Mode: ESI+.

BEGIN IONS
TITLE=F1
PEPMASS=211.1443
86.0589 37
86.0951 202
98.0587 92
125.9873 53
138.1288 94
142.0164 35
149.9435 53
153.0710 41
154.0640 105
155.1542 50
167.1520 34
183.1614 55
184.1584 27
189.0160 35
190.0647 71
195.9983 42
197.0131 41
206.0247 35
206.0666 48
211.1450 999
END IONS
Low-mass fragments fit 155.1542 C9H19N2+, 86.0951 C5H12N+, 86.0589 C4H8NO+. Possible markers: 86.0951 (leucine or isoleucine immonium). No formula scored well. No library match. tR 4.0 min.

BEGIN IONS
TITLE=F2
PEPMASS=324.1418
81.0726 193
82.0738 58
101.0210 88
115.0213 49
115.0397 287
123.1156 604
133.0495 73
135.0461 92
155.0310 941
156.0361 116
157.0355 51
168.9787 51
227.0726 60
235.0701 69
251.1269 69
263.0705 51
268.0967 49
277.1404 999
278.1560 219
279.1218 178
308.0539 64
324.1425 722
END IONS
Main product ions: 155.0310 C5H8NaO4+, 123.1156 C9H15+, 101.0210 C2H6NaO3+. C14H23NNaO6+; most likely C14H23NO6 as [M+Na]+. No structure assigned. tR 4.0 min.

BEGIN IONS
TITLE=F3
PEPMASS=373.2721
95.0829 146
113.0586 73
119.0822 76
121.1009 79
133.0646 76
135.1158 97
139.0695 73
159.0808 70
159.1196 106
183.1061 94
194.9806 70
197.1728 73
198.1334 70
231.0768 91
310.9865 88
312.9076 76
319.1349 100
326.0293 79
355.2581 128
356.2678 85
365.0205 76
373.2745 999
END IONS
Neutral losses: H2O to 355.2581. The ion is C24H37O3+. A better scan would help confirm this. tR 3.9 min.

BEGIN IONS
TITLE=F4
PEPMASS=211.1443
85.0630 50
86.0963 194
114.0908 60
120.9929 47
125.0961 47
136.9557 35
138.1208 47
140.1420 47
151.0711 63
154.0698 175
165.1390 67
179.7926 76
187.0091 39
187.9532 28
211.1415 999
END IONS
Neutral losses: CH2O2 to 165.1390. Fragments: 140.1420 C9H18N+, 125.0961 C8H13O+, 114.0908 C6H12NO+, 86.0963 C5H12N+. C11H19N2O2+; most likely C11H18N2O2 as [M+H]+. No structure assigned. tR 4.1 min.

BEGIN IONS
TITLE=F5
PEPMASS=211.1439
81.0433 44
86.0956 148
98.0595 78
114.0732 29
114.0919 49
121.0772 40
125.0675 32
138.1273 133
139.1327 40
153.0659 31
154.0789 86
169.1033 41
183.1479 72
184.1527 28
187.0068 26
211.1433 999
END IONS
Neutral losses: CO to 183.1479. Fragment formulas: 138.1273 C9H16N+, 98.0595 C5H8NO+, 86.0956 C5H12N+. [M+H]+ of C11H18N2O2; a weak lead is Cyclo(proline-leucine), CC(C)CC1NC(=O)C2CCCN2C1=O or something close to it. tR 3.9 min.
Ranked candidates for C11H18N2O2 [M+H]+: Cyclo(proline-leucine), CC(C)CC1NC(=O)C2CCCN2C1=O 0.43; CCCCC1NC(=O)C2CCCN2C1=O 0.07; something else 0.50

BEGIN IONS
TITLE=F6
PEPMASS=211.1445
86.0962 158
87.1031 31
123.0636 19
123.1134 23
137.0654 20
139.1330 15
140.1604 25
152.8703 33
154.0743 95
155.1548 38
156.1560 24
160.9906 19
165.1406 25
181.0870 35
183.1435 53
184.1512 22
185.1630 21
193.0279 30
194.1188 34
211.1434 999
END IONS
C11H19N2O2+; most likely C11H18N2O2 as [M+H]+. No structure assigned. tR 4.0 min.

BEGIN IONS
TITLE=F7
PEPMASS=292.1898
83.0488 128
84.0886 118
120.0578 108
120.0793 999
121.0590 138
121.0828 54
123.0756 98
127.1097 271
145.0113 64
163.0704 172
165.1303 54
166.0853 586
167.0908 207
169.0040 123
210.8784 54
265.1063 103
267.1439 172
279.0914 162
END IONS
Likely Phe-C8:0, CCCCCCCC(=O)NC(Cc1ccccc1)C(=O)O or a close isomer (C17H25NO3, [M+H]+). tR 3.8 min.
Ranked candidates for C17H25NO3 [M+H]+: Phe-C8:0, CCCCCCCC(=O)NC(Cc1ccccc1)C(=O)O 0.38; CC(C)CCCCC(=O)NC(Cc1ccccc1)C(=O)O (in silico) 0.03; something else 0.59

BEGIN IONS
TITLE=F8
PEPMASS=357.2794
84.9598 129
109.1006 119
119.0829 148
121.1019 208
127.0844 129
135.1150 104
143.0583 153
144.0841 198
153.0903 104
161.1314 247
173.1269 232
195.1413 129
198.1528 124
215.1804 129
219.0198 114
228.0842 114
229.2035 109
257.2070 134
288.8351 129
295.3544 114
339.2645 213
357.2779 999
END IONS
Peaks explained: 339.2645 C24H35O+, 161.1314 C12H17+, 109.1006 C8H13+. The ion is C24H37O2+. tR 4.2 min.

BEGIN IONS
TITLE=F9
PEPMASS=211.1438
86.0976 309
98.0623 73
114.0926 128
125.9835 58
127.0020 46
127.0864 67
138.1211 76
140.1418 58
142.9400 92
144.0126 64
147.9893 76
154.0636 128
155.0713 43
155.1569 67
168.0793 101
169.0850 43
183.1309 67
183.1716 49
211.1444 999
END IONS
Main product ions: 140.1418 C9H18N+, 127.0864 C6H11N2O+. C11H19N2O2+; most likely C11H18N2O2 as [M+H]+. No structure assigned. tR 3.9 min.

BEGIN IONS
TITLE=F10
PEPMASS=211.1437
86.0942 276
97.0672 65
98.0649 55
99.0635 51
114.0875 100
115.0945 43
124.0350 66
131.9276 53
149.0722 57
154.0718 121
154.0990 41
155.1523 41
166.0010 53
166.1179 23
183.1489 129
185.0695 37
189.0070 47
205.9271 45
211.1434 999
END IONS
Neutral losses: CO to 183.1489. Peaks explained: 183.1489 C10H19N2O+, 155.1523 C9H19N2+. C11H19N2O2+; most likely C11H18N2O2 as [M+H]+. No structure assigned. tR 4.2 min.

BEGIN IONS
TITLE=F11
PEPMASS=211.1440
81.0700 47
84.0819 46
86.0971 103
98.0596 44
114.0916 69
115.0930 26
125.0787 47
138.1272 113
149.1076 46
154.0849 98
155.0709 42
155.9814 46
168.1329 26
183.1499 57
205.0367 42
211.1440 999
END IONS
Peaks explained: 154.0849 C8H12NO2+, 138.1272 C9H16N+, 86.0971 C5H12N+. [M+H]+ of C11H18N2O2; a weak lead is Cyclo(proline-leucine), CC(C)CC1NC(=O)C2CCCN2C1=O or something close to it. tR 4.0 min.
Ranked candidates for C11H18N2O2 [M+H]+: Cyclo(proline-leucine), CC(C)CC1NC(=O)C2CCCN2C1=O 0.43; CCCCC1NC(=O)C2CCCN2C1=O 0.08; something else 0.49

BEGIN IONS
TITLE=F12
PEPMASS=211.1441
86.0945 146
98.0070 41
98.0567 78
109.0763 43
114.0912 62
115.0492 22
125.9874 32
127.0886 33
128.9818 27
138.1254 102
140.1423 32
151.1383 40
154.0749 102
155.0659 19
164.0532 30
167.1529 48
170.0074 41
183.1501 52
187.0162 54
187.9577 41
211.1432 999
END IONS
Neutral losses: CO2 to 167.1529. Main product ions: 167.1529 C10H19N2+, 140.1423 C9H18N+, 114.0912 C6H12NO+, 109.0763 C6H9N2+. The ion is C11H19N2O2+. tR 3.9 min.

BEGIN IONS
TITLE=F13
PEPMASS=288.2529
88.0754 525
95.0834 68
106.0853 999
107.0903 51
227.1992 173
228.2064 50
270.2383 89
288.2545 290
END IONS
[M+H]+ of C16H33NO3; a weak lead is Lauryl diethanolamide, CCCCCCCCCCCC(=O)N(CCO)CCO or something close to it. A better scan would help confirm this. tR 4.0 min.
Ranked candidates for C16H33NO3 [M+H]+: Lauryl diethanolamide, CCCCCCCCCCCC(=O)N(CCO)CCO 0.35; something else 0.65

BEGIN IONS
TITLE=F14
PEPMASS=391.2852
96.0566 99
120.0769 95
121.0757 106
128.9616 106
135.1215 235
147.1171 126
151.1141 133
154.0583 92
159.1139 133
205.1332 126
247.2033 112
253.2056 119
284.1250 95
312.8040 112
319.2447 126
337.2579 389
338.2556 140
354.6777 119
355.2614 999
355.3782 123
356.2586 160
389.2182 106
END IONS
Neutral losses: 2 H2O to 355.2614. Main product ions: 355.2614 C24H35O2+, 147.1171 C11H15+. The ion is C24H39O4+. tR 3.8 min.

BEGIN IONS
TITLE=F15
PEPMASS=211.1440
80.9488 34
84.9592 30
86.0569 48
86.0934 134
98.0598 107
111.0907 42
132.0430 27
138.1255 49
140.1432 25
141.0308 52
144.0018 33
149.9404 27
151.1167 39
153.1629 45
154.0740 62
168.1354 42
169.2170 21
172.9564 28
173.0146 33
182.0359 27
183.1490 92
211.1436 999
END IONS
Neutral losses: CO to 183.1490. Fragments: 183.1490 C10H19N2O+, 140.1432 C9H18N+, 111.0907 C6H11N2+, 98.0598 C5H8NO+. C11H19N2O2+; most likely C11H18N2O2 as [M+H]+. No structure assigned. tR 4.0 min.

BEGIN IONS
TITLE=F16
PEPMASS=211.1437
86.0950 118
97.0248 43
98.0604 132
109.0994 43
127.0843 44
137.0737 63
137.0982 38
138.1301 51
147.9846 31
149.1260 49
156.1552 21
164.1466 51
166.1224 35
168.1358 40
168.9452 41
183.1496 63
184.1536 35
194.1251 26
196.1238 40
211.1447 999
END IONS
Neutral losses: HNCO to 168.1358, CH3NO to 166.1224. Main product ions: 98.0604 C5H8NO+, 86.0950 C5H12N+. C11H19N2O2+; most likely C11H18N2O2 as [M+H]+. No structure assigned. tR 3.9 min.

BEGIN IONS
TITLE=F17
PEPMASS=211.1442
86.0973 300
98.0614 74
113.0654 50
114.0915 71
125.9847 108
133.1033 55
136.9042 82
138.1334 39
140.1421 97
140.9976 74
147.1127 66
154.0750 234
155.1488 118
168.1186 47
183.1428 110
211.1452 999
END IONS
Low-mass fragments fit 140.1421 C9H18N+, 114.0915 C6H12NO+. No formula scored well. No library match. tR 4.1 min.

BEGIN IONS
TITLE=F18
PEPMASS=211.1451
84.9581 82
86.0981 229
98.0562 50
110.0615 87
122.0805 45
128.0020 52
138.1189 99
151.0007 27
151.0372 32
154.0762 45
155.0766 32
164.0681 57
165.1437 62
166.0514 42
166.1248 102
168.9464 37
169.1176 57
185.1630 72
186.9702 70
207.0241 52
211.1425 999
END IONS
The ion is C11H19N2O2+. A better scan would help confirm this. tR 3.9 min.

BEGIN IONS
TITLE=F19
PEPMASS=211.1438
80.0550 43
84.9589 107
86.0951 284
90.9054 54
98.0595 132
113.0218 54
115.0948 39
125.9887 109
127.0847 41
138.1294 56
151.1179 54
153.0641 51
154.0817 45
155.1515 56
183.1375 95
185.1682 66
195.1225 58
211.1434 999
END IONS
Fragments: 153.0641 C7H9N2O2+, 98.0595 C5H8NO+, 86.0951 C5H12N+. C11H19N2O2+; most likely C11H18N2O2 as [M+H]+. No structure assigned. tR 4.0 min.

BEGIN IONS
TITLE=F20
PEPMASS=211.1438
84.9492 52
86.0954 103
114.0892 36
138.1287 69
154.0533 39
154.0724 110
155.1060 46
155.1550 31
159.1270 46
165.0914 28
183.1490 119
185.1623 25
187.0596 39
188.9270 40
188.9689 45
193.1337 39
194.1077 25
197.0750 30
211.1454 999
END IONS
Neutral losses: CO to 183.1490. Formula candidates: C11H19N2O2+ 0.86. Top candidate: [M+H]+ of C11H18N2O2. If C11H19N2O2+: main product ions: 193.1337 C11H17N2O+, 183.1490 C10H19N2O+, 155.1060 C9H15O2+, 86.0954 C5H12N+. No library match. tR 3.8 min.

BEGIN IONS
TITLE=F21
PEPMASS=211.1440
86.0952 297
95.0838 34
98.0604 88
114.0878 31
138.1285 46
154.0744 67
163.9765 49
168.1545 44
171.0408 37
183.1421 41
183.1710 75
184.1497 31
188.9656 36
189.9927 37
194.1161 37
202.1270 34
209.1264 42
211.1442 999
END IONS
Neutral losses: NH3 to 194.1161. Assigned ions: 98.0604 C5H8NO+, 86.0952 C5H12N+. C11H19N2O2+; most likely C11H18N2O2 as [M+H]+. No structure assigned. tR 4.2 min.

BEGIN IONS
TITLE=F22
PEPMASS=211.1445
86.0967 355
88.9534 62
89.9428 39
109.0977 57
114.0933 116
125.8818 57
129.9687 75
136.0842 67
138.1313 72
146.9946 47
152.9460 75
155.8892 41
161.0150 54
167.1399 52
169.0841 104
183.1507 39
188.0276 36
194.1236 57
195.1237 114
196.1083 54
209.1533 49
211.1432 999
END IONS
C11H19N2O2+; most likely C11H18N2O2 as [M+H]+. No structure assigned. tR 4.1 min.

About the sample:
Source given for the study: Homo sapiens
Acquired on: maXis
Sample: strain: Lactobacillus gasseri EX336960VC16; material: culture supernatant; extract: SPE, 100% methanol elution; method: C18 reverse phase, positive ESI, maXis Impact HD; setting: anaerobic; medium: brain heart infusion broth
Title: HMP cultures full set
Keywords: bacteria, cultures, gut
Repository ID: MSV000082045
